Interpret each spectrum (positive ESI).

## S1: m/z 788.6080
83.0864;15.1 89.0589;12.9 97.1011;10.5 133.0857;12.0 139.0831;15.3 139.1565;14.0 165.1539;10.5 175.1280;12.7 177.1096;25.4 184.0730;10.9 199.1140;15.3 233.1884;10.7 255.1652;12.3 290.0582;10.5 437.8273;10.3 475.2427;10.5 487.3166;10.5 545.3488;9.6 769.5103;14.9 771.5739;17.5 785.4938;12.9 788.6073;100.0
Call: Low-mass fragments fit 97.1011 C7H13+, 89.0589 C4H9O2+, 83.0864 C6H11+. RT = 462 s

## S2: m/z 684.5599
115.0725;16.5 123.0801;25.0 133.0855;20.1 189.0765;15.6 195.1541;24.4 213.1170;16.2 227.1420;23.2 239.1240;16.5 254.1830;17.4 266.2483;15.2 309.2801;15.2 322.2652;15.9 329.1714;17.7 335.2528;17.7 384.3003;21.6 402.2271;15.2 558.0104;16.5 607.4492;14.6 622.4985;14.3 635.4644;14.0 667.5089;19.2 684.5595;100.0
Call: Ion formula probably C36H78NO10+. A better scan would help confirm this. RT = 499 s

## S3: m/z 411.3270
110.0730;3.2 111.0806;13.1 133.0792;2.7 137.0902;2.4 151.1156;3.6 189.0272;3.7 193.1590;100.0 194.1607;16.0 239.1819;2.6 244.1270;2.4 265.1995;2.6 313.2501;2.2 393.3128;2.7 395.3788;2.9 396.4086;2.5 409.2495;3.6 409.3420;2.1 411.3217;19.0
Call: Candidate ion formulas, none certain: C28H43O2+, score 0.88. Assuming C28H43O2+: assigned ions: 193.1590 C13H21O+, 111.0806 C7H11O+. RT = 476 s

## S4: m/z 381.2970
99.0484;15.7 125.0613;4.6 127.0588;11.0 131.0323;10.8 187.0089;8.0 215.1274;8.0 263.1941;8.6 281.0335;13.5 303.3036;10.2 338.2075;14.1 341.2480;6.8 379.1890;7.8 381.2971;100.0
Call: Composition C21H42NaO4+; not identified further. Another ion of the same compound would help confirm this. RT = 463 s

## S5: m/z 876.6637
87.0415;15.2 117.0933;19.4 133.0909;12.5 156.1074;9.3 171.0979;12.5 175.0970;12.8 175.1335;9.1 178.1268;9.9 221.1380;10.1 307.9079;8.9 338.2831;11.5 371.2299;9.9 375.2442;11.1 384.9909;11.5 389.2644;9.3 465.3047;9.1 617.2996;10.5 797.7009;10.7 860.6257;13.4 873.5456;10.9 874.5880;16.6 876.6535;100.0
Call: Ion formula probably C44H94NO15+. A better scan would help confirm this. RT = 460 s

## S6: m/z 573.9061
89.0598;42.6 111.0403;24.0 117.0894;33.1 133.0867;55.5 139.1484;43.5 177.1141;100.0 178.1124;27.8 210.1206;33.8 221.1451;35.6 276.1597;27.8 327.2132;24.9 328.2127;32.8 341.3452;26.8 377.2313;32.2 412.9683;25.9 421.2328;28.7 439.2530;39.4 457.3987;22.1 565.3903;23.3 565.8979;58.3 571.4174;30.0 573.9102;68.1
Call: Low-mass fragments fit 139.1484 C10H19+, 89.0598 C4H9O2+. RT = 486 s

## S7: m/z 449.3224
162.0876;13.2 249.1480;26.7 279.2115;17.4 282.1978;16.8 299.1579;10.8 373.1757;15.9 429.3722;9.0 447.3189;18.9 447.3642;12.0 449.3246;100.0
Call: Ion formula probably C25H46NaO5+. Another ion of the same compound would help confirm this. RT = 485 s

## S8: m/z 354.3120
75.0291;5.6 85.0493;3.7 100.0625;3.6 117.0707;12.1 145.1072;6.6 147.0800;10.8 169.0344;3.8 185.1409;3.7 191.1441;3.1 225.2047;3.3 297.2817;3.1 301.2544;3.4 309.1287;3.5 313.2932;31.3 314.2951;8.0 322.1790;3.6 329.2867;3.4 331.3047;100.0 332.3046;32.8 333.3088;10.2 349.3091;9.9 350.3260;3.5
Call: Low-mass fragments fit 145.1072 C5H13N4O+, 117.0707 C9H9+. RT = 481 s

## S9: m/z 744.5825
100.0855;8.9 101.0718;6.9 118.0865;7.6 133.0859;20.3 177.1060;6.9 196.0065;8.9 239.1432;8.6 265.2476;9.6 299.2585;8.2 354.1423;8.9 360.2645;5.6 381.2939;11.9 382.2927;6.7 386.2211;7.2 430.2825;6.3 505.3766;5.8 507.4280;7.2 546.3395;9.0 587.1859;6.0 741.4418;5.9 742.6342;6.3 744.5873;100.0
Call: Ion formula probably C38H82NO12+. A better scan would help confirm this. RT = 463 s

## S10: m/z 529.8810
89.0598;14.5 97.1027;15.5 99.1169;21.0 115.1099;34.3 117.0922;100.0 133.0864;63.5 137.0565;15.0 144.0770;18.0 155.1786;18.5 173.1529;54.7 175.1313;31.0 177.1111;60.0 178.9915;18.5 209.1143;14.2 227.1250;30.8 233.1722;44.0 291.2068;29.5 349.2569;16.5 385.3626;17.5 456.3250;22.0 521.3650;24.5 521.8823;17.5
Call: Low-mass fragments fit 155.1786 C11H23+, 133.0864 C6H13O3+, 99.1169 C7H15+, 89.0598 C4H9O2+. RT = 489 s

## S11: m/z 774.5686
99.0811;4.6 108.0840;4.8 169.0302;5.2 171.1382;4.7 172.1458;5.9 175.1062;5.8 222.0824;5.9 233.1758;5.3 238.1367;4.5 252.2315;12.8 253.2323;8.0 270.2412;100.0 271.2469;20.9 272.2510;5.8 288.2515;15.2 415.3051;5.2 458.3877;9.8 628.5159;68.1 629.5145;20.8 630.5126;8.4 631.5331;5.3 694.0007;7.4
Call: Tentatively Rhizoleucinoside, CCCCCCCC(CC(=O)NC(CO)CC(C)C)OC(=O)CC(CCCCCCC)OC(=O)CC(CCCCCCC)OC1OC(C)C(O)C(O)C1O or a related isomer (C42H79NO11, [M+H]+). Class: Fatty Acyls. RT = 468 s.
Fragment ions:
99.0811 C6H11O+
171.1382 C10H19O2+
233.1758 C12H25O4+
252.2315 C16H30NO+
270.2412 C16H32NO2+
288.2515 C16H34NO3+
415.3051 C23H43O6+
628.5159 C36H70NO7+ (C6H10O4 lost)
629.5145 C40H69O5+ (C2H11NO6 lost)
630.5126 C39H68NO5+ (C3H12O6 lost)
631.5331 C40H71O5+ (C2H9NO6 lost)
Structure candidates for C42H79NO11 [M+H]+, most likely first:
0.68 Rhizoleucinoside, CCCCCCCC(CC(=O)NC(CO)CC(C)C)OC(=O)CC(CCCCCCC)OC(=O)CC(CCCCCCC)OC1OC(C)C(O)C(O)C1O
0.32 other

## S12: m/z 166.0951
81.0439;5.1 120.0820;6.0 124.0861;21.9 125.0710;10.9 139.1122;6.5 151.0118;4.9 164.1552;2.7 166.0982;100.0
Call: Ion formula probably C8H12N3O+. RT = 470 s.
Fragment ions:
81.0439 C4H5N2+ (C4H7NO lost)
124.0861 C6H10N3+ (C2H2O lost)
125.0710 C6H9N2O+ (C2H3N lost)
166.0982 precursor

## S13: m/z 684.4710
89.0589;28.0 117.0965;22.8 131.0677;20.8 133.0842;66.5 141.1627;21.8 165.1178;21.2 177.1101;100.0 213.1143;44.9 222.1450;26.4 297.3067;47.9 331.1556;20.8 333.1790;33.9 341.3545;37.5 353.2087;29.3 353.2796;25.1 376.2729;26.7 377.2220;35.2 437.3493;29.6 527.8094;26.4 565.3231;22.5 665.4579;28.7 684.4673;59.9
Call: Low-mass fragments fit 141.1627 C10H21+, 89.0589 C4H9O2+. RT = 480 s

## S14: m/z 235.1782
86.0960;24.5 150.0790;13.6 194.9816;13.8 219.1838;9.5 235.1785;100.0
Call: Likely formula C14H22N2O ([M+H]+, ion C14H23N2O+). A better scan would help confirm this. RT = 469 s.
Fragment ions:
86.0960 C5H12N+ (C9H11NO lost)
150.0790 C8H10N2O+•
235.1785 precursor

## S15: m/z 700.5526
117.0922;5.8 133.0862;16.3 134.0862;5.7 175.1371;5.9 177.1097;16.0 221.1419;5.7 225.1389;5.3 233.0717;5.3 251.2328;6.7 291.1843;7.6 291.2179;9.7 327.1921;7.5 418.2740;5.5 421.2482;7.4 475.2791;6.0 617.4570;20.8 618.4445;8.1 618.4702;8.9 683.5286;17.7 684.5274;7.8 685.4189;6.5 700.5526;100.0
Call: Ion formula probably C36H78NO11+. A better scan would help confirm this. RT = 465 s

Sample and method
Organism: Homo sapiens
Mass spectrometer: maXis
Preparation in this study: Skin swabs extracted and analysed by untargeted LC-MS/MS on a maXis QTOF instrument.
Clinical group: psoriasis
Material: skin swab
Project: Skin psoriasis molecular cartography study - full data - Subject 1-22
Tags: Skin, Psoriasis
